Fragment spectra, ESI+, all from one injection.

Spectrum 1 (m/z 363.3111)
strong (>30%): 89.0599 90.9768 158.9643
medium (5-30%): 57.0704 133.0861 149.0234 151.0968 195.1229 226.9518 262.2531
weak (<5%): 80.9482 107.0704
Likely formula C20H42O5 ([M+H]+, ion C20H43O5+). Some main peaks are unassigned, so the spectrum may be mixed. Retention 5.8 min.

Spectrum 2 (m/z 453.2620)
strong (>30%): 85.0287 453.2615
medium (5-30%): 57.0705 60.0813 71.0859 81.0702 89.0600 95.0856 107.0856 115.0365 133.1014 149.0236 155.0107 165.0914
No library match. No formula scored well. By mass alone: 165.0914 C10H13O2+, 133.1014 C10H13+, 107.0856 C8H11+, 95.0856 C7H11+, 89.0600 C4H9O2+, 85.0287 C4H5O2+, 81.0702 C6H9+, 71.0859 C5H11+, 60.0813 C3H10N+. Possible markers: 85.0287 (the acylcarnitine marker). Retention 5.9 min.

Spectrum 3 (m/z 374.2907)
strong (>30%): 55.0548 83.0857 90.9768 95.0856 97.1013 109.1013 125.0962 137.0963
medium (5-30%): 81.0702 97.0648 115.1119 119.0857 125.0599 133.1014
Likely formula C20H36O5 ([M+NH4]+, ion C20H40NO5+). Retention 5.9 min.
Annotated peaks: m/z 55.0548 C4H7+ | m/z 81.0702 C6H9+ | m/z 83.0857 C6H11+ | m/z 95.0856 C7H11+ | m/z 97.0648 C6H9O+ | m/z 97.1013 C7H13+ | m/z 109.1013 C8H13+ | m/z 115.1119 C7H15O+ | m/z 119.0857 C9H11+ | m/z 125.0599 C7H9O2+ | m/z 125.0962 C8H13O+ | m/z 133.1014 C10H13+ | m/z 137.0963 C9H13O+

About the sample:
Species: Mus musculus
Acquired on: Q Exactive
Material: feces
Method: C18 positive mode DDA Q Exactive
Study: Maternal Infant Mouse Antibiotics
